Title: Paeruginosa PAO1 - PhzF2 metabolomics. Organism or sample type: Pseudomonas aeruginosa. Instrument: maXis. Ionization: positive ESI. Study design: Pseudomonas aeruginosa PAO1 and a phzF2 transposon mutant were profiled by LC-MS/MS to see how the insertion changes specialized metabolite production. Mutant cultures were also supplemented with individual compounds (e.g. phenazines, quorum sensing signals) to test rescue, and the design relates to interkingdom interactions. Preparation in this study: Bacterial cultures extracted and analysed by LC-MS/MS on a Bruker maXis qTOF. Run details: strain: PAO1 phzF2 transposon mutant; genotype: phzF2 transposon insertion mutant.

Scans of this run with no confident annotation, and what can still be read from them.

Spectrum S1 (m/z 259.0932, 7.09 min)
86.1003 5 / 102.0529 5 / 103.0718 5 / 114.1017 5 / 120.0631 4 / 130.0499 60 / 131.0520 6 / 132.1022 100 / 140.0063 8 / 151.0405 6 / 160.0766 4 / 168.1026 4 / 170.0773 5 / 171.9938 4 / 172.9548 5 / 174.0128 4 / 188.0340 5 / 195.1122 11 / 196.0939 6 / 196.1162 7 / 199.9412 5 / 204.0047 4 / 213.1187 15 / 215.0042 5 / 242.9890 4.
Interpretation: The ion at 130.0499 would be the monomer if this is a proton-bound dimer. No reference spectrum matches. Formula candidates: C10H15N2O6+ (42% of fragment height). Mass differences fit C5H7NO3 to 130.0499. Fragments with one fitting formula: 130.0499 C5H8NO3+.

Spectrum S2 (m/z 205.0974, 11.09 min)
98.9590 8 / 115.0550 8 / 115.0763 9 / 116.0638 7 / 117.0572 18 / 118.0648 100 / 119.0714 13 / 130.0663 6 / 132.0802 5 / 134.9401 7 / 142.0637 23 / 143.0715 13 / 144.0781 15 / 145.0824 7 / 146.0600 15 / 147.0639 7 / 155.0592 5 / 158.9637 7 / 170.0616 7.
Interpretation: Tentative composition C11H13N2O2+. This spectrum alone may not be enough to confirm it.
Ranked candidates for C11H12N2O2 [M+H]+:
  Tryptophan, NC(Cc1c[nH]c2ccccc12)C(=O)O 0.11
  none of these 0.89
Annotated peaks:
  115.0550 = C9H7+ (C2H6N2O2 lost)
  117.0572 = C8H7N+•
  118.0648 = C8H8N+ (C3H5NO2 lost)
  130.0663 = C9H8N+ (C2H5NO2 lost)
  132.0802 = C9H10N+ (C2H3NO2 lost)
  146.0600 = C9H8NO+ (C2H5NO lost)

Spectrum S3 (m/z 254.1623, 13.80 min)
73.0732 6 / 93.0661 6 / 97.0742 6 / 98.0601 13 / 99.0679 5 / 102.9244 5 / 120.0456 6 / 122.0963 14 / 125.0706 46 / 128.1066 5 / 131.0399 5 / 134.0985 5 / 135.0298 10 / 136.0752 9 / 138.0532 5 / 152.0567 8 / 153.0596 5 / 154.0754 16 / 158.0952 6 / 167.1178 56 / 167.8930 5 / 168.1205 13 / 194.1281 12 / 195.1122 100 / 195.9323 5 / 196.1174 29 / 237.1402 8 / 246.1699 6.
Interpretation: [M+H]+ of C11H19N5O2; a weak lead is Verpacamide A, NC(N)=NCCCC1NC(=O)C2CCCN2C1=O or something close to it. Class: Carboxylic acids and derivatives.
Ranked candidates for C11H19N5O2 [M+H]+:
  Verpacamide A, NC(N)=NCCCC1NC(=O)C2CCCN2C1=O 0.37
  none of these 0.63
Annotated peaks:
  93.0661 = C2H9N2O2+ (C9H11N3 lost)
  98.0601 = C5H8NO+ (C6H12N4O lost)
  120.0456 = C7H6NO+ (C4H14N4O lost)
  122.0963 = C8H12N+ (C3H8N4O2 lost)
  125.0706 = C6H9N2O+ (C5H11N3O lost)
  128.1066 = C7H14NO+ (C4H6N4O lost)
  135.0298 = C5H3N4O+ (C6H17NO lost)
  136.0752 = C8H10NO+ (C3H10N4O lost)
  152.0567 = C5H6N5O+ (C6H14O lost)
  167.1178 = C9H15N2O+ (C2H5N3O lost)
  194.1281 = C10H16N3O+ (CH4N2O lost)

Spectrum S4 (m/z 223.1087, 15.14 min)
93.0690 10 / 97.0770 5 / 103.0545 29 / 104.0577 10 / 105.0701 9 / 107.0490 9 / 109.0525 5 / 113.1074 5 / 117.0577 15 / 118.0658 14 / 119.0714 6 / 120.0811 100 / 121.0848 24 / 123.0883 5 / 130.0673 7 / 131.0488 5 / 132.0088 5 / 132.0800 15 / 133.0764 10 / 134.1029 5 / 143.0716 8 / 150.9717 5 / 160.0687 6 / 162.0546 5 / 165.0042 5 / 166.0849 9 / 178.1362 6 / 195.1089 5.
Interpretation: Likely Glycyl-phenylalanine, NCC(=O)NC(Cc1ccccc1)C(=O)O or a close isomer (C11H14N2O3, [M+H]+). Class: Carboxylic acids and derivatives.
Ranked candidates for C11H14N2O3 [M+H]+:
  Glycyl-phenylalanine, NCC(=O)NC(Cc1ccccc1)C(=O)O 0.82
  none of these 0.18
Annotated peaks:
  97.0770 = C5H9N2+ (C6H6O3 lost)
  103.0545 = C8H7+ (C3H8N2O3 lost)
  105.0701 = C8H9+ (C3H6N2O3 lost)
  107.0490 = C7H7O+ (C4H8N2O2 lost)
  117.0577 = C8H7N+•
  118.0658 = C8H8N+ (C3H7NO3 lost)
  120.0811 = C8H10N+ (C3H5NO3 lost)
  131.0488 = C9H7O+ (C2H8N2O2 lost)
  132.0800 = C9H10N+ (C2H5NO3 lost)
  133.0764 = C8H9N2+ (C3H6O3 lost)
  143.0716 = C7H11O3+ (C4H4N2 lost)
  162.0546 = C9H8NO2+ (C2H7NO lost)

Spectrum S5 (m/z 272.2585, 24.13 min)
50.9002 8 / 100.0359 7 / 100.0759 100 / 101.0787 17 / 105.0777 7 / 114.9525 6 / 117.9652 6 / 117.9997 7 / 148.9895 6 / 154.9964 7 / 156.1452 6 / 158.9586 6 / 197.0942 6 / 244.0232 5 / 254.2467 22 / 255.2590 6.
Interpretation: Likely formula C16H33NO2 ([M+H]+, ion C16H34NO2+). This scan alone may not settle the call.
Ranked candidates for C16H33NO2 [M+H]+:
  4-dodecyl-4-oxidomorpholin-4-ium, CCCCCCCCCCCC[N+]1([O-])CCOCC1 0.17
  none of these 0.83
Annotated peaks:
  100.0759 = C5H10NO+ (C11H24O lost)
  254.2467 = C16H32NO+ (H2O lost)

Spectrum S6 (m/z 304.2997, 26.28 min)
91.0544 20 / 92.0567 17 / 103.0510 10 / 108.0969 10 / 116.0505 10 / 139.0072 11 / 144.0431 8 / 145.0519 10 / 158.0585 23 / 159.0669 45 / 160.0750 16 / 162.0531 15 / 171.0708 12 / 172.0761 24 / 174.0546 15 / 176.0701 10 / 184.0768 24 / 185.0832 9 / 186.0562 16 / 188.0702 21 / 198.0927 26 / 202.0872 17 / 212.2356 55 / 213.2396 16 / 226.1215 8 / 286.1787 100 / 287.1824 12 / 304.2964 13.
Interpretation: Tentative composition C21H38N+. Much of the strong signal is not assigned to this ion.

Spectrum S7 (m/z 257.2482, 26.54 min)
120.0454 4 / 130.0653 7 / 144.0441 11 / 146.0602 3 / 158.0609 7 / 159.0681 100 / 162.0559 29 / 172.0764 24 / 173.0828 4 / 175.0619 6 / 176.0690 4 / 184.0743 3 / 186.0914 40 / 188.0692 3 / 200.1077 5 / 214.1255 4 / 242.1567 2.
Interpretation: Tentative composition C16H33O2+. This spectrum alone may not be enough to confirm it. Much of the strong signal is not assigned to this ion.

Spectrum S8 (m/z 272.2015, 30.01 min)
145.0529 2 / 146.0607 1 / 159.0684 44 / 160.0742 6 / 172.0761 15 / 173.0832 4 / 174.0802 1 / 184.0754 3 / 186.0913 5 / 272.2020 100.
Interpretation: Tentatively 2-Nonylquinolin-4(1h)-One, CCCCCCCCCc1cc(=O)c2ccccc2[nH]1 (C18H25NO, [M+H]+).
Ranked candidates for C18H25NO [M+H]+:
  2-Nonylquinolin-4(1h)-One, CCCCCCCCCc1cc(=O)c2ccccc2[nH]1 0.64
  3-methyl-2-octyl-1H-quinolin-4-one, CCCCCCCCc1[nH]c2ccccc2c(=O)c1C 0.04
  none of these 0.32
Annotated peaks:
  159.0684 = C10H9NO+•
  172.0761 = C11H10NO+ (C7H16 lost)
  186.0913 = C12H12NO+ (C6H14 lost)
  272.2020 = C18H26NO+ (precursor)

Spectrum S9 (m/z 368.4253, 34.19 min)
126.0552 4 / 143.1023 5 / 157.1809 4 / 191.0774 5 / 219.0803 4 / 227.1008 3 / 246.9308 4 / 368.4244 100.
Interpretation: Tentative composition C25H54N+.

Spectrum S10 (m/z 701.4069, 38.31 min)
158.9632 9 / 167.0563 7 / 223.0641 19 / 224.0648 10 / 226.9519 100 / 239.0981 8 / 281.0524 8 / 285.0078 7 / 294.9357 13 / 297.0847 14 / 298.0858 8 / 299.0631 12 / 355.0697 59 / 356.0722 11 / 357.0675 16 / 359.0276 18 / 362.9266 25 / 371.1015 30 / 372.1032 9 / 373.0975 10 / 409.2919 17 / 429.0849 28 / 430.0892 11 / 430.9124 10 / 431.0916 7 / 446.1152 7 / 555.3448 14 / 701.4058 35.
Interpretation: Likely siloxane background ion.

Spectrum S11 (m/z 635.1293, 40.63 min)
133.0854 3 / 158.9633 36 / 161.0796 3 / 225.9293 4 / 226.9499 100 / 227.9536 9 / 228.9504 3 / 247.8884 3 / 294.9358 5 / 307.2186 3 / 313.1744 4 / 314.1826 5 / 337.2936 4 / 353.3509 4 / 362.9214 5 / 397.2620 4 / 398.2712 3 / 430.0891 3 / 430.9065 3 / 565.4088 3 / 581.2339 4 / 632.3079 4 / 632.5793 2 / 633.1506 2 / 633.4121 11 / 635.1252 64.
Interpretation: Likely inorganic or metal-containing ion.
